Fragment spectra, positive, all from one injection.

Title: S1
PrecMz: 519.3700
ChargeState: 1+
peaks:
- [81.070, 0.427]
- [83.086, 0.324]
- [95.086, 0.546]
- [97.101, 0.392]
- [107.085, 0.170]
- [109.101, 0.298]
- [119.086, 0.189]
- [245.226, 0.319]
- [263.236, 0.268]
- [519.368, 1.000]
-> Fragments with one fitting formula: 119.086 C9H11+, 109.101 C8H13+, 107.085 C8H11+, 97.101 C7H13+, 95.086 C7H11+, 83.086 C6H11+, 81.070 C6H9+. Tentative formulas, best first: C31H51O6+ 0.34. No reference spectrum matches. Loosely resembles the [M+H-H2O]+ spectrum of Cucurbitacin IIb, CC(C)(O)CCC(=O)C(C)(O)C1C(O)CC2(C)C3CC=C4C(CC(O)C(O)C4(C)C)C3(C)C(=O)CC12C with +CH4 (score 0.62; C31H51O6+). Retention time: 451 s.

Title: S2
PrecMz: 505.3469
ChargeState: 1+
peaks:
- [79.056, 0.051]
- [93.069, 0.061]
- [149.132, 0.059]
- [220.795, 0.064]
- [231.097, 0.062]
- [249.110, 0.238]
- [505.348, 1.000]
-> Fragments with one fitting formula: 149.132 C11H17+, 93.069 C7H9+. No confident formula. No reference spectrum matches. Retention time: 472 s.

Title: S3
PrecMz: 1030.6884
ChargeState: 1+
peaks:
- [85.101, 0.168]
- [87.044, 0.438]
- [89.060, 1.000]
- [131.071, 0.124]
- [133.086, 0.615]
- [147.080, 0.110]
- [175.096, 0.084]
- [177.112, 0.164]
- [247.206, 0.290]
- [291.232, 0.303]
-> Likely CCCCCCCCCc1ccc(OCCOCCOCCOCCOCCOCCOCCOCCOCCOCCOCCOCCOCCOCCOCCOCCOCCOCCO)cc1 (C51H96O19, [M+NH4]+). Retention time: 374 s.
Assigned peaks: 85.101 C6H13+ | 87.044 C4H7O2+ | 89.060 C4H9O2+ | 131.071 C6H11O3+ | 133.086 C6H13O3+ | 147.080 C10H11O+ | 175.096 C8H15O4+ | 177.112 C8H17O4+ | 247.206 C17H27O+ | 291.232 C19H31O2+
Ranked candidates for C51H96O19 [M+NH4]+: CCCCCCCCCc1ccc(OCCOCCOCCOCCOCCOCCOCCOCCOCCOCCOCCOCCOCCOCCOCCOCCOCCOCCO)cc1 74% | none of these 26%

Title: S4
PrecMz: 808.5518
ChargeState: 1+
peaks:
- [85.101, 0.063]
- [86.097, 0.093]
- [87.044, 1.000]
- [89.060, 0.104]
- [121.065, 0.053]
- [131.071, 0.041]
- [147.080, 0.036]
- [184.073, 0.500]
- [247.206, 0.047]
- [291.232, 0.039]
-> Fragments with one fitting formula: 121.065 C8H9O+, 89.060 C4H9O2+, 87.044 C4H7O2+, 86.097 C5H12N+, 85.101 C6H13+. No confident formula. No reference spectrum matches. Retention time: 407 s.

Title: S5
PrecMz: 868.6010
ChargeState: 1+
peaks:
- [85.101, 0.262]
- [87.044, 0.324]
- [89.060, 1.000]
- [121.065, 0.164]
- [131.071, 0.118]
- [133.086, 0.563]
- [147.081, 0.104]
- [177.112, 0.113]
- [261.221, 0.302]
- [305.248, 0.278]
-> Ion formula probably C44H86NO15+. Retention time: 391 s.
Assigned peaks: 85.101 C6H13+ | 87.044 C4H7O2+ | 89.060 C4H9O2+ | 121.065 C8H9O+ | 131.071 C6H11O3+ | 133.086 C6H13O3+ | 147.081 C10H11O+ | 177.112 C8H17O4+ | 261.221 C18H29O+ | 305.248 C20H33O2+
Ranked candidates for C44H82O15 [M+NH4]+: CCCCCCCCCCc1ccc(OCCOCCOCCOCCOCCOCCOCCOCCOCCOCCOCCOCCOCCOCCO)cc1 (in silico) 22% | none of these 78%

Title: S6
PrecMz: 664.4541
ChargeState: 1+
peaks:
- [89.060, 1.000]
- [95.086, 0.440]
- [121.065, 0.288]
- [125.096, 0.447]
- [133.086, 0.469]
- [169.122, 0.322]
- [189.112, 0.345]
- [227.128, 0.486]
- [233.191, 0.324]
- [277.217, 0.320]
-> Tentative formulas, best first: C34H67NO9P+ 0.71. The first would be C34H66NO9P as [M+H]+. Under C34H67NO9P+: main product ions: 277.217 C18H29O2+, 233.191 C16H25O+, 227.128 C12H19O4+, 189.112 C9H17O4+, 169.122 C10H17O2+, 125.096 C8H13O+, 121.065 C8H9O+, 95.086 C7H11+. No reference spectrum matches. Retention time: 366 s.

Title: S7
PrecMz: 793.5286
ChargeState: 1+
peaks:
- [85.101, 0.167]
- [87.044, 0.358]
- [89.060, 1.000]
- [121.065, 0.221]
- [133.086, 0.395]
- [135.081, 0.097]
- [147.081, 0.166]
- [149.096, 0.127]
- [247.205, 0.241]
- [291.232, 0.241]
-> Tentatively CCCCCCCCCc1ccc(OCCOCCOCCOCCOCCOCCOCCOCCOCCOCCOCCOCCOCCO)cc1 or a related isomer (C41H76O14, [M+H]+). Likely class: Phenol ethers. Retention time: 379 s.
Assigned peaks: 85.101 C6H13+ | 87.044 C4H7O2+ | 89.060 C4H9O2+ | 121.065 C8H9O+ | 133.086 C6H13O3+ | 135.081 C9H11O+ | 147.081 C10H11O+ | 149.096 C10H13O+ | 247.205 C17H27O+ | 291.232 C19H31O2+
Ranked candidates for C41H76O14 [M+H]+: CCCCCCCCCc1ccc(OCCOCCOCCOCCOCCOCCOCCOCCOCCOCCOCCOCCOCCO)cc1 31% | CCC(C)CCC(CC)c1ccc(OCCOCCOCCOCCOCCOCCOCCOCCOCCOCCOCCOCCOCCO)cc1 5% | CCCCCCC(C)(C)c1ccc(OCCOCCOCCOCCOCCOCCOCCOCCOCCOCCOCCOCCOCCO)cc1 3% | none of these 61%

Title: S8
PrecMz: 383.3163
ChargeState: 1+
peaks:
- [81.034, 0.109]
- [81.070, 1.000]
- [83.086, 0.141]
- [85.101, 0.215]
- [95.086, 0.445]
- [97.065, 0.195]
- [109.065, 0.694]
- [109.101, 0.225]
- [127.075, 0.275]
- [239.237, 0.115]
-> Ion formula probably C23H43O4+. Retention time: 505 s.
Assigned peaks: 81.034 C5H5O+ | 81.070 C6H9+ | 83.086 C6H11+ | 85.101 C6H13+ | 95.086 C7H11+ | 97.065 C6H9O+ | 109.065 C7H9O+ | 109.101 C8H13+ | 127.075 C7H11O2+ | 239.237 C16H31O+

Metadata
Study organism: Homo sapiens
Mass spectrometer: Q Exactive
Extract: ethanol
Material: surface swab
Setting: house
Dataset: Homechem LCMS data
